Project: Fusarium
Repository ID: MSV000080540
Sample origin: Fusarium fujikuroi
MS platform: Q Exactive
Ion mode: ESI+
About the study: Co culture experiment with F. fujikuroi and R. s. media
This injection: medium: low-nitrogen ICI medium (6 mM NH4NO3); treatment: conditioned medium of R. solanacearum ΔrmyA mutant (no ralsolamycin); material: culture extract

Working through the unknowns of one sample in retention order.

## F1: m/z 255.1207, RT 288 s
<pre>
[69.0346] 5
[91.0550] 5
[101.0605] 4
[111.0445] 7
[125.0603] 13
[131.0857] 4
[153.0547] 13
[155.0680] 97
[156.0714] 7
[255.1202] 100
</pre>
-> Unknown.

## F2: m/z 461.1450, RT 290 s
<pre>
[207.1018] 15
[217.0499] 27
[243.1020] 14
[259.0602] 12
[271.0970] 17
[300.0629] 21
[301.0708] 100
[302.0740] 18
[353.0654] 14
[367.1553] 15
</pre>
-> Tentative formulas, best first: C24H21N4O6+ 0.26.

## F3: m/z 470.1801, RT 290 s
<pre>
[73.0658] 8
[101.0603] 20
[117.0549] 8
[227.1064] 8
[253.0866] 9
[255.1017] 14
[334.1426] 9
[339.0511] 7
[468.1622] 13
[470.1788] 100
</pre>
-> By mass alone: 117.0549 C5H9O3+, 101.0603 C5H9O2+.

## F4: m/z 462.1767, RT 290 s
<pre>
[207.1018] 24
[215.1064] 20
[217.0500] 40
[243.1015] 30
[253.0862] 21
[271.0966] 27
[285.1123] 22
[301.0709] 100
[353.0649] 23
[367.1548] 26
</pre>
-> Not annotated.

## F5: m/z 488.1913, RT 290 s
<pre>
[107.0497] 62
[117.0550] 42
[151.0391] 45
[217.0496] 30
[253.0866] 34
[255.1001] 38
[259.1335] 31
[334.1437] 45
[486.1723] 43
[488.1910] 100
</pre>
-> By mass alone: 117.0550 C5H9O3+, 107.0497 C7H7O+.

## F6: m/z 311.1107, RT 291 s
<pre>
[113.0586] 5 "C4H10NaO2+"
[121.0653] 9 "C8H9O+"
[151.0368] 8 "C6H8NaO3+"
[181.0858] 5 "C10H13O3+"
[183.0630] 10 "C7H12NaO4+"
[223.0579] 7 "C9H12NaO5+ (loss of C4H8O2)"
[239.0526] 35 "C9H12NaO6+ (loss of C4H8O)"
[240.0569] 4
[241.1052] 4 "C10H18NaO5+ (loss of C3H2O2)"
[311.1103] 100 "precursor"
</pre>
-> Ion formula probably C13H20NaO7+. This spectrum alone may not be enough to confirm it.

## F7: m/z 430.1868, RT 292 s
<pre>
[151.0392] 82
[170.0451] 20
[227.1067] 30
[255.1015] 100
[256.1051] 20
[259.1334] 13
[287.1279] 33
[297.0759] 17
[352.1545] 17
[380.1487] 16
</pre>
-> Probably not a sample metabolite as such: calcium adduct ion, CaC17H32N3O7+.

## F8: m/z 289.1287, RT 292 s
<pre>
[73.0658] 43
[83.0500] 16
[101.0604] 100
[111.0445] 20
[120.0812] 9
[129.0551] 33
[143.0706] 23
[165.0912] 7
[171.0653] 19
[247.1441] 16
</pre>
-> Neutral losses: C6H10O4 to 143.0706. By mass alone: 143.0706 C7H11O3+, 129.0551 C6H9O3+, 120.0812 C8H10N+, 111.0445 C6H7O2+, 101.0604 C5H9O2+, 83.0500 C5H7O+.
